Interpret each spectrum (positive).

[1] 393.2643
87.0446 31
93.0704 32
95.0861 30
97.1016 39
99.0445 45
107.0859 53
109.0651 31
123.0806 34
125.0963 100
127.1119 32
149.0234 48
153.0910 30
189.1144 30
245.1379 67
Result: Tentative composition C23H37O5+. A better scan would help confirm this. Confidence 0.77. RT = 221 s

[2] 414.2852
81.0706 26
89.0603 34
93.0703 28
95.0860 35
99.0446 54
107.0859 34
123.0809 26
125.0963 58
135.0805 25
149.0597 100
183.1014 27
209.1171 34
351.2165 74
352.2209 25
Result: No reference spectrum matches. No formula scored well. Low-mass fragments fit 125.0963 C8H13O+, 107.0859 C8H11+, 99.0446 C5H7O2+, 95.0860 C7H11+, 89.0603 C4H9O2+. Possible markers: 89.0603 (polyethylene glycol unit). RT = 222 s

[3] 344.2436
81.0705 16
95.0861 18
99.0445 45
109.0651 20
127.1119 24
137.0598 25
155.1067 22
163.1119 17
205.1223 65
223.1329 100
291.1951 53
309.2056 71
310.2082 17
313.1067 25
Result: Ion C18H34NO5+, likely [M+NH4]+ of C18H30O5; structure open. Confidence 0.91. RT = 222 s

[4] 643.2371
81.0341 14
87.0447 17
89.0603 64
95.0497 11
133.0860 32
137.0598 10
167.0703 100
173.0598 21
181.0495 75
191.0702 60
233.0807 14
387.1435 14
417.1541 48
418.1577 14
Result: Peaks explained: 181.0495 C9H9O4+, 167.0703 C9H11O3+. Ion C33H39O13+, likely [M+H]+ of C33H38O13; structure open. Confidence 0.71. RT = 222 s

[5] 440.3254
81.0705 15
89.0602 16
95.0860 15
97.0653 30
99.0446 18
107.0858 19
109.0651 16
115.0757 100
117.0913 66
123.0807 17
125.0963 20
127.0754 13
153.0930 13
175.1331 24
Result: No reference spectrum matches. No formula scored well. Low-mass fragments fit 125.0963 C8H13O+, 117.0913 C6H13O2+, 115.0757 C6H11O2+, 107.0858 C8H11+, 97.0653 C6H9O+. RT = 222 s

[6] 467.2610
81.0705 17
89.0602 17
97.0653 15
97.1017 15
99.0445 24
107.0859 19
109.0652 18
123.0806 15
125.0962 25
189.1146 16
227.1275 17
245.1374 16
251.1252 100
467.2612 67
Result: Tentative composition C23H40NaO8+. The call may need more than this one scan. Confidence 0.66. RT = 223 s

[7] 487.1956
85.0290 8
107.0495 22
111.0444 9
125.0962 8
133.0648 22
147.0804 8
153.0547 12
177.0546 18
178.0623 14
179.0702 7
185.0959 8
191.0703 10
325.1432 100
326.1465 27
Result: Tentative composition C26H31O9+. A better scan would help confirm this. Confidence 0.73. RT = 223 s

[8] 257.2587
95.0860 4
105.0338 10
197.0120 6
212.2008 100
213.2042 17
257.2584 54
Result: Fragment formulas: 212.2008 C13H26NO+, 95.0860 C7H11+. [M+H]+ of C15H32N2O, probably N-[3-(dimethylamino)propyl]decanamide, CCCCCCCCCC(=O)NCCCN(C)C. Class: Fatty Acyls. Confidence 0.77. RT = 224 s.
Structure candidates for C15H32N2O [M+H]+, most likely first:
- N-[3-(dimethylamino)propyl]decanamide, CCCCCCCCCC(=O)NCCCN(C)C: 0.77
- other: 0.23

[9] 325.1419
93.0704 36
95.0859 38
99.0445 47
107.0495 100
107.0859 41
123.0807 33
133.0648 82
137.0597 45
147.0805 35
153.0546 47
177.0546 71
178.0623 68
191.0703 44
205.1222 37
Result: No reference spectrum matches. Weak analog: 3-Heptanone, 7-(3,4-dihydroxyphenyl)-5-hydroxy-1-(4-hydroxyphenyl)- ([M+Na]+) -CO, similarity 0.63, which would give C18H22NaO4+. Candidate ion formulas, none certain: C20H21O4+ 0.35. Low-mass fragments fit 153.0546 C8H9O3+, 107.0859 C8H11+, 107.0495 C7H7O+, 99.0445 C5H7O2+, 95.0859 C7H11+. RT = 224 s

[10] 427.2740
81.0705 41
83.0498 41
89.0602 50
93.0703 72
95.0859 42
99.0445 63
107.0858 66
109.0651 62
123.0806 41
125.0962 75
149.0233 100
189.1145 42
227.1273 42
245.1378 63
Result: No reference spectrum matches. No formula scored well. Low-mass fragments fit 125.0962 C8H13O+, 109.0651 C7H9O+, 107.0858 C8H11+, 99.0445 C5H7O2+, 93.0703 C7H9+. RT = 224 s

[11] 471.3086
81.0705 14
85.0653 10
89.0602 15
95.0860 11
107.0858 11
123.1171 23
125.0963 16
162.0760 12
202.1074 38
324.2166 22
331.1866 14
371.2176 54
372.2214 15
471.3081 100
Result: Tentative composition C24H43N2O7+. A better scan would help confirm this. Confidence 0.65. RT = 224 s

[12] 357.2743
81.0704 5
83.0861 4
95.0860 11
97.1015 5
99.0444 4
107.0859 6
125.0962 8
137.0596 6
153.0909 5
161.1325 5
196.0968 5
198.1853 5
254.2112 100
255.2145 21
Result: Tentative composition C19H37N2O4+. Confidence 0.65. RT = 224 s.
Structure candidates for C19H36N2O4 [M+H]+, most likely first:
- CCCCCCCC(=O)CCCC(=O)NCCC[N+](C)(C)CC(=O)[O-] (in silico): 0.11
- other: 0.89

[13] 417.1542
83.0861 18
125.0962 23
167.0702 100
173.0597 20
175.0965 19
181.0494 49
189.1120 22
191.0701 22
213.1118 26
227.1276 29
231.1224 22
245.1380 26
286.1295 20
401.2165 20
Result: Main product ions: 227.1276 C12H19O4+, 181.0494 C9H9O4+, 167.0702 C9H11O3+. Tentative composition C22H25O8+. Confidence 0.56. RT = 225 s

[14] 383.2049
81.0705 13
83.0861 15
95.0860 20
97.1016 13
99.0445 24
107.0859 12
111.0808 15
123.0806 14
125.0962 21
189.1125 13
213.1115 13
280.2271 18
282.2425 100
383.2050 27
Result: Tentative composition C20H31O7+. This ion alone may not settle the call. Confidence 0.52. RT = 225 s

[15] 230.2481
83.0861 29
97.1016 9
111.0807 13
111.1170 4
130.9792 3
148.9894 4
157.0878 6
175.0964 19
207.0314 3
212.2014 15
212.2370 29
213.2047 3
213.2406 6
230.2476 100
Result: Ion C14H32NO+, likely [M+H]+ of C14H31NO; structure open. RT = 225 s

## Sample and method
Listed for the study as a whole: Homo sapiens, environmental samples
MS platform: Orbitrap (Q-Exactive)
Study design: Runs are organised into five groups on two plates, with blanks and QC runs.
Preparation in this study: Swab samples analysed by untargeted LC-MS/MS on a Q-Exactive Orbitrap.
Material: swab
